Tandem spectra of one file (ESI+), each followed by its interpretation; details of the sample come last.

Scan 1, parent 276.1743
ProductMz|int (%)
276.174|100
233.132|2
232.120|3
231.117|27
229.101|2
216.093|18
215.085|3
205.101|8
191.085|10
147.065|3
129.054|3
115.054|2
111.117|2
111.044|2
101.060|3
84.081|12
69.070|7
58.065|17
[M+H]+ of C20H21N, probably cyclobenzaprine, CN(C)CCC=C1c2ccccc2C=Cc2ccccc21. Class: Dibenzocycloheptenes. Confidence 0.72. Elutes at 268 s.
Annotated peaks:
  m/z 276.174 C20H22N+ precursor
  m/z 233.132 C18H17+ (loss of C2H5N)
  m/z 231.117 C18H15+ (loss of C2H7N)
  m/z 216.093 C17H12+•
  m/z 205.101 C16H13+ from *C=C1c2ccccc2C=Cc2ccccc21
  m/z 191.085 C15H11+ (loss of C5H11N)
  m/z 115.054 C9H7+ (loss of C11H15N)
  m/z 111.117 C8H15+ (loss of C12H7N)
  m/z 84.081 C5H10N+ (loss of C15H12)
  m/z 69.070 C5H9+
  m/z 58.065 C3H8N+ dimethyliminium
Possible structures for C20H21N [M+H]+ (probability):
  72% cyclobenzaprine, CN(C)CCC=C1c2ccccc2C=Cc2ccccc21
  28% something else

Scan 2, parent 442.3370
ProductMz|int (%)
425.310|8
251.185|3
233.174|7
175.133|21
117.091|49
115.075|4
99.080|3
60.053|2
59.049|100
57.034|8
[M+NH4]+ of C21H44O8, probably PPG (7), CC(O)COC(C)COC(C)COC(C)COC(C)COC(C)COC(C)CO. Class: Organooxygen compounds. Confidence 0.86. Elutes at 269 s.
Annotated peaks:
  m/z 425.310 C21H45O8+ (loss of NH3)
  m/z 233.174 C12H25O4+
  m/z 175.133 C9H19O3+
  m/z 117.091 C6H13O2+
  m/z 59.049 C3H7O+
  m/z 57.034 C3H5O+
Possible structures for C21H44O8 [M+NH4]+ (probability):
  86% PPG (7), CC(O)COC(C)COC(C)COC(C)COC(C)COC(C)COC(C)CO
  3% CC(O)COCC(C)OCC(C)OCC(C)OCC(C)OCC(C)OCC(C)O
  11% something else

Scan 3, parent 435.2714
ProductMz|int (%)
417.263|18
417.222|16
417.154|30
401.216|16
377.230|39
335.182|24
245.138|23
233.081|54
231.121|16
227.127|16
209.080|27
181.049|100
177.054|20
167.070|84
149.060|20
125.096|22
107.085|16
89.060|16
Formula candidates: C23H40NaO6+ 0.50. The first would be C23H40O6 as [M+Na]+. If C23H40NaO6+: main product ions: 377.230 C20H34NaO5+, 335.182 C17H28NaO5+, 245.138 C12H21O5+, 227.127 C12H19O4+, 209.080 C11H13O4+, 181.049 C9H9O4+, 177.054 C10H9O3+, 167.070 C9H11O3+, 149.060 C9H9O2+, 125.096 C8H13O+, 107.085 C8H11+. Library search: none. Elutes at 270 s.

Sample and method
Source given for the study: built environment
MS platform: Q Exactive
Preparation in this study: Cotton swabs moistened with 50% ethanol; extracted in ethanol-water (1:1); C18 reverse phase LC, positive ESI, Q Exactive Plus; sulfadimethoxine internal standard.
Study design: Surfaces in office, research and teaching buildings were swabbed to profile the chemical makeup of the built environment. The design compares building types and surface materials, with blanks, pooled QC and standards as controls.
Sample metadata: setting: teaching building; extract: 50% ethanol; material: metal surface swab; method: C18 positive ESI Q Exactive Plus; surface location: building_door_handle
Title: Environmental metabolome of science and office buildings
